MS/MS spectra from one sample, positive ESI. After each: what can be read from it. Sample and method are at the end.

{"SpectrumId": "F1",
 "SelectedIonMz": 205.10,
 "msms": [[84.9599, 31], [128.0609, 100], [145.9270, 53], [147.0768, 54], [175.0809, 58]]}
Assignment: Reads as inorganic or metal-containing ion. This scan alone may not settle the call. RT = 11.3 min

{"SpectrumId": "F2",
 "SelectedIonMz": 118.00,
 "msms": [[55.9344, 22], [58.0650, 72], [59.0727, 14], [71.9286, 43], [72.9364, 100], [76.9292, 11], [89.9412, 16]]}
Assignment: Reads as inorganic or metal-containing ion. RT = 11.3 min

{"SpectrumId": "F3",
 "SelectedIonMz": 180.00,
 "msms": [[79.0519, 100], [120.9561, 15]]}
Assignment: Reads as inorganic or metal-containing ion. This scan alone may not settle the call. RT = 11.0 min

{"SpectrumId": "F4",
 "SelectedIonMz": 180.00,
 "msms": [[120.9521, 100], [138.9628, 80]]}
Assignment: Reads as inorganic or metal-containing ion. This scan alone may not settle the call. RT = 11.2 min

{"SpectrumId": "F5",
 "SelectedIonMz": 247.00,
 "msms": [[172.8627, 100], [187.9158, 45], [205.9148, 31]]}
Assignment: Reads as inorganic or metal-containing ion. This scan alone may not settle the call. RT = 11.2 min

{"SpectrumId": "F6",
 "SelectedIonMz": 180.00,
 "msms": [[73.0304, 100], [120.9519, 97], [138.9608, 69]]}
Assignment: Reads as inorganic or metal-containing ion. This scan alone may not settle the call. RT = 11.0 min

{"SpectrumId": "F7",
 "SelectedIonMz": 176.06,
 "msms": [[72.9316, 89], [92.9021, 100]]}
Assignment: Reads as inorganic or metal-containing ion. This scan alone may not settle the call. RT = 11.0 min

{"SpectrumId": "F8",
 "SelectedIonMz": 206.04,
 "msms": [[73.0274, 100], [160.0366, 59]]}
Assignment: Reads as inorganic or metal-containing ion. This scan alone may not settle the call. RT = 11.2 min

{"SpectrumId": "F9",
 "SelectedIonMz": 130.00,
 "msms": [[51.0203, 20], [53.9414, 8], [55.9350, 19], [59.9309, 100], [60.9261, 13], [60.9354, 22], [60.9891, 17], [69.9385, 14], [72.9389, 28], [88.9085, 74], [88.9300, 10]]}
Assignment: Reads as inorganic or metal-containing ion. RT = 11.0 min

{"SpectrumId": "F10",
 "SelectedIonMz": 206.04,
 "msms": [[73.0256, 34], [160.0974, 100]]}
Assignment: Reads as inorganic or metal-containing ion. This scan alone may not settle the call. RT = 11.2 min

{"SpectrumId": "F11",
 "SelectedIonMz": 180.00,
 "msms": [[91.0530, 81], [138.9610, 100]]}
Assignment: Reads as inorganic or metal-containing ion. This scan alone may not settle the call. RT = 11.1 min

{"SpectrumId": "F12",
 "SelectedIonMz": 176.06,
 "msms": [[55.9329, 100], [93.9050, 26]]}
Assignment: Reads as inorganic or metal-containing ion. This scan alone may not settle the call. RT = 11.1 min

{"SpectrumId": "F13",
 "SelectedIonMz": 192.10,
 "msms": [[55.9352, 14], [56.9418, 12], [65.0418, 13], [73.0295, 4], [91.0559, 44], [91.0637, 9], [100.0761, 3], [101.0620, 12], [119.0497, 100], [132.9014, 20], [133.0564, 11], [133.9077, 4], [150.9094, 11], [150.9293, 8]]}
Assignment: Reads as inorganic or metal-containing ion. This scan alone may not settle the call. RT = 11.3 min

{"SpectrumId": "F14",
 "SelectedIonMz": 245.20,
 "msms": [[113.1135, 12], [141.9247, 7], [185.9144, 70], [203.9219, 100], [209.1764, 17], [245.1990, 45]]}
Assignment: Reads as inorganic or metal-containing ion. This scan alone may not settle the call. RT = 11.2 min

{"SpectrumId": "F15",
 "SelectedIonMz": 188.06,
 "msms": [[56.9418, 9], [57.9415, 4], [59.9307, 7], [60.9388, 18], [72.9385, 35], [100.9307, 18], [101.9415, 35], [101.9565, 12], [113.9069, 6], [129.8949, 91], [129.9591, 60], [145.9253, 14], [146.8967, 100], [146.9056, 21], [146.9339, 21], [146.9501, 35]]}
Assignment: Reads as inorganic or metal-containing ion. This scan alone may not settle the call. RT = 11.2 min

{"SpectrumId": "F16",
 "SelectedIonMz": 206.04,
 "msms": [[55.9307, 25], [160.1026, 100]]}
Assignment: Reads as inorganic or metal-containing ion. This scan alone may not settle the call. RT = 11.1 min

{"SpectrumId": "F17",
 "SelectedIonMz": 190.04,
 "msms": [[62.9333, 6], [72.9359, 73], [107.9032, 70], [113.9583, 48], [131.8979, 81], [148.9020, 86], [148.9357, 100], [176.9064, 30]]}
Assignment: Reads as inorganic or metal-containing ion. RT = 11.0 min

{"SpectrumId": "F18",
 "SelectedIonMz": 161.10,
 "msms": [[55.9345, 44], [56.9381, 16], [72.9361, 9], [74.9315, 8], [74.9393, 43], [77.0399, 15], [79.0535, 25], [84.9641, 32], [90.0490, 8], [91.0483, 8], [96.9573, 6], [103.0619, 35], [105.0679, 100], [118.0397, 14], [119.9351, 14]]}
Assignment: Reads as inorganic or metal-containing ion. This scan alone may not settle the call. RT = 11.2 min

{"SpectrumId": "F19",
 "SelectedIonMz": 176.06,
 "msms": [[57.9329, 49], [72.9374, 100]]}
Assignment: Reads as inorganic or metal-containing ion. This scan alone may not settle the call. RT = 11.2 min

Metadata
Instrument: ABI Sciex 5600 TripleTOF
Preparation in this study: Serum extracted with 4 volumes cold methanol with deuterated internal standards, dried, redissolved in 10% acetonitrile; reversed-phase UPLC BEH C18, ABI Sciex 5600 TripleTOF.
Run type: standard
Sample: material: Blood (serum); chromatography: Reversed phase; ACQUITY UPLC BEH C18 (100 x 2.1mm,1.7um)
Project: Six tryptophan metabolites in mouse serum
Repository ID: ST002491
